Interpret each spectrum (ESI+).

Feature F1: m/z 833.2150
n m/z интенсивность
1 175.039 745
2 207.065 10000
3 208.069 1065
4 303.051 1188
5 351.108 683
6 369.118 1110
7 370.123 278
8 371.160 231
Tentatively Quercetin 3-(6'''-sinapylglucosyl)(1->2)-galactoside, COc1cc(C=CC(=O)OCC2OC(OC3C(Oc4c(-c5ccc(O)c(O)c5)oc5cc(O)cc(O)c5c4=O)OC(CO)C(O)C3O)C(O)C(O)C2O)cc(OC)c1O or a related isomer (C38H40O21, [M+H]+). Likely class: Flavonoids. Confidence 0.53. Retention time: 254 s.
Candidates for C38H40O21 [M+H]+, with the chance of each: Quercetin 3-(6'''-sinapylglucosyl)(1->2)-galactoside, COc1cc(C=CC(=O)OCC2OC(OC3C(Oc4c(-c5ccc(O)c(O)c5)oc5cc(O)cc(O)c5c4=O)OC(CO)C(O)C3O)C(O)C(O)C2O)cc(OC)c1O: 0.22 | COc1cc(C=CC(=O)OC2C(OC3C(Oc4c(-c5ccc(O)c(O)c5)oc5cc(O)cc(O)c5c4=O)OC(CO)C(O)C3O)OC(CO)C(O)C2O)cc(OC)c1O (in silico): 0.04 | COc1cc(C=CC(=O)OCC2OC(Oc3c(-c4ccc(O)c(O)c4)oc4cc(O)cc(O)c4c3=O)C(OC3OC(CO)C(O)C(O)C3O)C(O)C2O)cc(OC)c1O (in silico): 0.04 | not listed: 0.70
Annotated peaks: m/z 175.039 C10H7O3+ | m/z 207.065 C11H11O4+ | m/z 303.051 C15H11O7+ | m/z 351.108 C17H19O8+ | m/z 369.118 C17H21O9+

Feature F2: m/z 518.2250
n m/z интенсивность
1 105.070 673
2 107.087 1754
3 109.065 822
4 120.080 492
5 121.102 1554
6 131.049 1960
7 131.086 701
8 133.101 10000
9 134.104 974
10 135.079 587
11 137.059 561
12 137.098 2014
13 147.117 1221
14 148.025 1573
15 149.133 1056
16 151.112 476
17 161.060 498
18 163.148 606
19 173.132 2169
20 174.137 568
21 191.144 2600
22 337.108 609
By mass alone: 173.132 C13H17+, 163.148 C12H19+, 149.133 C11H17+, 147.117 C11H15+, 133.101 C10H13+, 109.065 C7H9O+, 105.070 C8H9+. Retention time: 255 s.

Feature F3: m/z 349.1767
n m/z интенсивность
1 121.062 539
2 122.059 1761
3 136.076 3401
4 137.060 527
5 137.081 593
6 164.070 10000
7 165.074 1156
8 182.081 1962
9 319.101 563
Best ion formula, uncertain: C18H25N2O5+. Confidence 0.64. Retention time: 256 s.
Annotated peaks: m/z 136.076 C8H10NO+ | m/z 137.060 C8H9O2+ | m/z 164.070 C9H10NO2+ (loss of C9H15NO3) | m/z 182.081 C9H12NO3+ (loss of C9H13NO2)

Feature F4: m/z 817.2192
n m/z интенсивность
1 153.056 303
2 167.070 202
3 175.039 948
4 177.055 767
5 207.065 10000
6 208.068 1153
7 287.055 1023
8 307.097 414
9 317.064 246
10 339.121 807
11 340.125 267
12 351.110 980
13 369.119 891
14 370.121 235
Tentatively COc1cc(C=CC(=O)OC2C(OC3C(CO)OC(Oc4c(-c5ccc(O)cc5)oc5cc(O)cc(O)c5c4=O)C(O)C3O)OC(CO)C(O)C2O)cc(OC)c1O or a related isomer (C38H40O20, [M+H]+). Likely class: Flavonoids. Confidence 0.52. Retention time: 257 s.
Candidates for C38H40O20 [M+H]+, with the chance of each: COc1cc(C=CC(=O)OC2C(OC3C(Oc4c(-c5ccc(O)cc5)oc5cc(O)cc(O)c5c4=O)OC(CO)C(O)C3O)OC(CO)C(O)C2O)cc(OC)c1O: 0.24 | COc1cc(C=CC(=O)OCC2OC(Oc3c(-c4ccc(O)cc4)oc4cc(OC5OC(CO)C(O)C(O)C5O)cc(O)c4c3=O)C(O)C(O)C2O)cc(OC)c1O: 0.11 | COc1cc(C=CC(=O)OC2C(Oc3c(-c4ccc(OC5OC(CO)C(O)C(O)C5O)cc4)oc4cc(O)cc(O)c4c3=O)OC(CO)C(O)C2O)cc(OC)c1O: 0.06 | COc1cc(C=CC(=O)OC2C(OC3C(CO)OC(Oc4c(-c5ccc(O)cc5)oc5cc(O)cc(O)c5c4=O)C(O)C3O)OC(CO)C(O)C2O)cc(OC)c1O: 0.05 | not listed: 0.54
Annotated peaks: m/z 175.039 C10H7O3+ | m/z 177.055 C10H9O3+ | m/z 207.065 C11H11O4+ | m/z 287.055 C15H11O6+ | m/z 307.097 C19H15O4+

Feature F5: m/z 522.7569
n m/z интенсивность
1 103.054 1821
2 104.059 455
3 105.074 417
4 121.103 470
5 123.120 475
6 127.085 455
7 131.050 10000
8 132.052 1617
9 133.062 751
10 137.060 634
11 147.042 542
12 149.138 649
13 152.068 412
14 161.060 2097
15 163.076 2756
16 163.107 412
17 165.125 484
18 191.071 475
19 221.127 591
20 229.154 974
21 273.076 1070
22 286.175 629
By mass alone: 137.060 C8H9O2+, 103.054 C8H7+. Retention time: 257 s.

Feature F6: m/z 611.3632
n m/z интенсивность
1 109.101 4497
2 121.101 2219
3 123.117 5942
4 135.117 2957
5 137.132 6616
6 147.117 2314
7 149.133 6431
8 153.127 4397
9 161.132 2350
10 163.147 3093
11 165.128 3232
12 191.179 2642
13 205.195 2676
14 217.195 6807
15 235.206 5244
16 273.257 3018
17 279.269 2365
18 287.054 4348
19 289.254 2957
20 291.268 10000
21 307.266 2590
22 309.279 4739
By mass alone: 153.127 C10H17O+, 137.132 C10H17+, 135.117 C10H15+, 123.117 C9H15+, 121.101 C9H13+, 109.101 C8H13+. Retention time: 270 s.

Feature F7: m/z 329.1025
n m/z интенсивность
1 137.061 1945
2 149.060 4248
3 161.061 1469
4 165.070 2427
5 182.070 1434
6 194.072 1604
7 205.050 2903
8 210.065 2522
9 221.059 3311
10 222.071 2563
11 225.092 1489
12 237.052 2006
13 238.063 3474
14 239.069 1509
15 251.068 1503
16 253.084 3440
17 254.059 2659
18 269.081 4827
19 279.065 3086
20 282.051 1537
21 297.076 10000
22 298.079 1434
Best ion formula, uncertain: C18H17O6+. Retention time: 271 s.

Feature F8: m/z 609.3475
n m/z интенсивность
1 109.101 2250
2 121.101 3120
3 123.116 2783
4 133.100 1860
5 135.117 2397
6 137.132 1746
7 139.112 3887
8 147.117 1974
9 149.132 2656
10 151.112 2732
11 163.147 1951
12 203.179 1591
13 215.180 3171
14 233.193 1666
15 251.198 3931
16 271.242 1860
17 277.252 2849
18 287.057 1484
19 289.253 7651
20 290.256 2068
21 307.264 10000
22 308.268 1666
By mass alone: 151.112 C10H15O+, 149.132 C11H17+, 147.117 C11H15+, 139.112 C9H15O+, 137.132 C10H17+, 109.101 C8H13+. Retention time: 276 s.

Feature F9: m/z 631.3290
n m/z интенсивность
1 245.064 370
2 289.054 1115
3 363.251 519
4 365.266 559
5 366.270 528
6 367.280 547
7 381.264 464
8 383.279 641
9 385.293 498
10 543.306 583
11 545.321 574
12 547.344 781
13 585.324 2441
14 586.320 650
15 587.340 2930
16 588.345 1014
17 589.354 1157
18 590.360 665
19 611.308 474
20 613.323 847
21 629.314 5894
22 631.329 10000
Precursor loses CO2 to 587.340, CH2O2 to 585.324. Retention time: 279 s.

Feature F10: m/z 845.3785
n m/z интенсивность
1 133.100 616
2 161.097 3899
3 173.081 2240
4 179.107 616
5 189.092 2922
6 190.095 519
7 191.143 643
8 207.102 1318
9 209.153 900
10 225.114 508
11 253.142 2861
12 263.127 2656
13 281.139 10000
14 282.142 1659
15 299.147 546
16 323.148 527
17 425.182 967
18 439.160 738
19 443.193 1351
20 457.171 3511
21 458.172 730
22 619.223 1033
Likely formula C38H62O19 ([M+Na]+, ion C38H62NaO19+). A better scan would help confirm this. Confidence 0.80. Retention time: 285 s.
Annotated peaks: m/z 133.100 C10H13+ | m/z 161.097 C11H13O+ | m/z 173.081 C8H13O4+ | m/z 179.107 C11H15O2+ | m/z 191.143 C13H19O+ | m/z 207.102 C12H15O3+ | m/z 209.153 C13H21O2+ | m/z 263.127 C15H19O4+ | m/z 281.139 C15H21O5+ | m/z 299.147 C13H24NaO6+ | m/z 439.160 C21H27O10+ | m/z 457.171 C21H29O11+ | m/z 619.223 C27H39O16+

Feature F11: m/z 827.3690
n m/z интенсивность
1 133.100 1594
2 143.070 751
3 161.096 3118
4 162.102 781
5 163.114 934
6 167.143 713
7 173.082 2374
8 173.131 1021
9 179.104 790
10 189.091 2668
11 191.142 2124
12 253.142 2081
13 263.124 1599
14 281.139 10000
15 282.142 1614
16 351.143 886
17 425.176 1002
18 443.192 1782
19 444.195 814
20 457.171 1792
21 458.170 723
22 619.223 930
By mass alone: 167.143 C11H19O+, 143.070 C7H11O3+. Retention time: 285 s.

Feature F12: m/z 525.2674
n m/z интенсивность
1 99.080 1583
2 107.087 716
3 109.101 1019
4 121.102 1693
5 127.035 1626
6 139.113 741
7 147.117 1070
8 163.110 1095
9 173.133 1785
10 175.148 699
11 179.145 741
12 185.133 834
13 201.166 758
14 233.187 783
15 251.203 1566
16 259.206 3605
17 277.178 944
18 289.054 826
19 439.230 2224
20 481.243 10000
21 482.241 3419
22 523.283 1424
By mass alone: 173.133 C13H17+, 121.102 C9H13+, 109.101 C8H13+, 99.080 C6H11O+. Retention time: 286 s.

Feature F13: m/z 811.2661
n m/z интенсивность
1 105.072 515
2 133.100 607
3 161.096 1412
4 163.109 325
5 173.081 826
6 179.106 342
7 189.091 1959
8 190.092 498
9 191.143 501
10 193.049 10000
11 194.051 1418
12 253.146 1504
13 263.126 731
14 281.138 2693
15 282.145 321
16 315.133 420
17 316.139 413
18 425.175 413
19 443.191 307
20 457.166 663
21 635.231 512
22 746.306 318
Best ion formula, uncertain: C37H47O20+. Confidence 0.53. Retention time: 287 s.
Annotated peaks: m/z 133.100 C10H13+ | m/z 161.096 C11H13O+ | m/z 173.081 C8H13O4+ | m/z 189.091 C12H13O2+ | m/z 191.143 C13H19O+ | m/z 193.049 C10H9O4+ | m/z 281.138 C15H21O5+ | m/z 425.175 C28H25O4+

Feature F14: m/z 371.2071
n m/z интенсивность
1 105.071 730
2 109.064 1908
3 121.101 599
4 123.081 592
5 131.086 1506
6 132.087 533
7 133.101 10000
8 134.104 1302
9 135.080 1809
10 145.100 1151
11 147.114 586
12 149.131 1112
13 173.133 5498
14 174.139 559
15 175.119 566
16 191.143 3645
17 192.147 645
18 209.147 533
Likely formula C19H30O7 ([M+H]+, ion C19H31O7+). Likely class: Prenol lipids. Confidence 0.84. Retention time: 289 s.
Annotated peaks: m/z 105.071 C8H9+ | m/z 109.064 C7H9O+ | m/z 121.101 C9H13+ | m/z 123.081 C8H11O+ | m/z 131.086 C10H11+ | m/z 133.101 C10H13+ | m/z 135.080 C9H11O+ | m/z 145.100 C11H13+ | m/z 173.133 C13H17+ (loss of C6H14O7) | m/z 191.143 C13H19O+ (loss of C6H12O6)

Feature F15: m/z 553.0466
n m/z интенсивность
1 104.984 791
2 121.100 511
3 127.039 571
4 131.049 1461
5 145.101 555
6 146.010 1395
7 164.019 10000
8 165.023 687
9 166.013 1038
By mass alone: 145.101 C11H13+, 127.039 C6H7O3+. Retention time: 292 s.

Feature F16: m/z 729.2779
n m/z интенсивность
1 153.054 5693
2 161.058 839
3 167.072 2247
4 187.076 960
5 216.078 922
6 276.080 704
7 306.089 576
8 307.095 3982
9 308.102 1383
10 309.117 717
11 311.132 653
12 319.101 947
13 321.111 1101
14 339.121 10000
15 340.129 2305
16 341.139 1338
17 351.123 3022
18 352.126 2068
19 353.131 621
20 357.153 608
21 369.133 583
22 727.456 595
Ion formula C37H45O15+; adduct and structure open. Retention time: 296 s.

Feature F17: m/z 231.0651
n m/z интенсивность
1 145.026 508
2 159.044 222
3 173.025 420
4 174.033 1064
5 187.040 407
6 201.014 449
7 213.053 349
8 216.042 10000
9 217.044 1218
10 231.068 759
Best ion formula, uncertain: C13H11O4+. This spectrum alone may not be enough to confirm it. Confidence 0.77. Retention time: 312 s.
Candidates for C13H10O4 [M+H]+, with the chance of each: 1-(4-methoxyfuro[2,3-f][1]benzofuran-8-yl)ethanone, COc1c2ccoc2c(C(C)=O)c2ccoc12: 0.07 | Coriandrin, COc1c2ccoc2cc2cc(C)oc(=O)c12: 0.06 | Visnagin, COc1c2ccoc2cc2oc(C)cc(=O)c12: 0.03 | not listed: 0.84
Annotated peaks: m/z 216.042 C12H8O4+•

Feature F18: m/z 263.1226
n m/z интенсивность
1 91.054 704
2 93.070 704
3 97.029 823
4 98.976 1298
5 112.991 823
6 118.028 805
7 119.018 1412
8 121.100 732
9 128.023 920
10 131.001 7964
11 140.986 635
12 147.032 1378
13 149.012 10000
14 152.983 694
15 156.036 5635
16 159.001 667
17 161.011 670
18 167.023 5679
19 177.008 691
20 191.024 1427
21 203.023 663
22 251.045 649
By mass alone: 97.029 C5H5O2+, 93.070 C7H9+, 91.054 C7H7+. Retention time: 374 s.

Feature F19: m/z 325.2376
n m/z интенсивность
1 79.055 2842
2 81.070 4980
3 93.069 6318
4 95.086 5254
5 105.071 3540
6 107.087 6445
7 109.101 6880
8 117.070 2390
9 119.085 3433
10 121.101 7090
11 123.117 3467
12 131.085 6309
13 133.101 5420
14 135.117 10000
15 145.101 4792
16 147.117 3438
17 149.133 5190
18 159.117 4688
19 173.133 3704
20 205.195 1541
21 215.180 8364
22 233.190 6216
Probably MG 16:3, C19H32O4, as [M+H]+. Confidence 0.87. Retention time: 374 s.
Annotated peaks: m/z 79.055 C6H7+ | m/z 81.070 C6H9+ | m/z 93.069 C7H9+ | m/z 95.086 C7H11+ | m/z 105.071 C8H9+ | m/z 109.101 C8H13+ | m/z 117.070 C9H9+ | m/z 119.085 C9H11+ | m/z 121.101 C9H13+ | m/z 123.117 C9H15+ | m/z 131.085 C10H11+ (loss of C9H22O4) | m/z 133.101 C10H13+ (loss of C9H20O4) | m/z 135.117 C10H15+ (loss of C9H18O4) | m/z 145.101 C11H13+ (loss of C8H20O4) | m/z 147.117 C11H15+ (loss of C8H18O4) | m/z 149.133 C11H17+ (loss of C8H16O4) | m/z 159.117 C12H15+ (loss of C7H18O4) | m/z 173.133 C13H17+ (loss of C6H16O4) | m/z 205.195 C15H25+ (loss of C4H8O4) | m/z 215.180 C16H23+ (loss of C3H10O4) | m/z 233.190 C16H25O+ (loss of C3H8O3)

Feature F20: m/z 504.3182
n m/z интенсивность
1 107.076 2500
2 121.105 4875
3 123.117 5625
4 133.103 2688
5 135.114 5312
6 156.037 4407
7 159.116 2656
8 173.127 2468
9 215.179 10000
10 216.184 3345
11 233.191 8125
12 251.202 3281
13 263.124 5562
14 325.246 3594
By mass alone: 159.116 C12H15+, 123.117 C9H15+. Retention time: 376 s.

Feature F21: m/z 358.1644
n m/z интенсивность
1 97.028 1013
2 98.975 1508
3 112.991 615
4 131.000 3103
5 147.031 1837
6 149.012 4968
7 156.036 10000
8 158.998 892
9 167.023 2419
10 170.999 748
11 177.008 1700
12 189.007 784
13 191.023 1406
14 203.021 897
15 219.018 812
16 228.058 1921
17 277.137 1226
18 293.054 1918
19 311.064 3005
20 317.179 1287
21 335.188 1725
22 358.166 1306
By mass alone: 97.028 C5H5O2+. Retention time: 383 s.

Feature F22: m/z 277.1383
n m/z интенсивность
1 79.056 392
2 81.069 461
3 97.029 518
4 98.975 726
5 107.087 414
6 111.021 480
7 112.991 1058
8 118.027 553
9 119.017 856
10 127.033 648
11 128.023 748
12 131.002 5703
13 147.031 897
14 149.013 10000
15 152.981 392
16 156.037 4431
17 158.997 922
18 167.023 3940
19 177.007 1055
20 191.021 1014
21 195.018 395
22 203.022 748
Likely calcium adduct ion: CaC11H27NO2S+. Confidence 0.58. Retention time: 407 s.

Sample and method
Source given for the study: food metagenome
Mass spectrometer: maXis
Preparation in this study: Global FoodOmics ethanol extraction; C18 reversed-phase UHPLC; Bruker maXis Impact QTOF, positive polarity data-dependent LC-MS/MS.
Extract: ethanol
Setting: food
Material: Garden Arugula (from seed)
Food type: Lettuce_arugula_raw
Method: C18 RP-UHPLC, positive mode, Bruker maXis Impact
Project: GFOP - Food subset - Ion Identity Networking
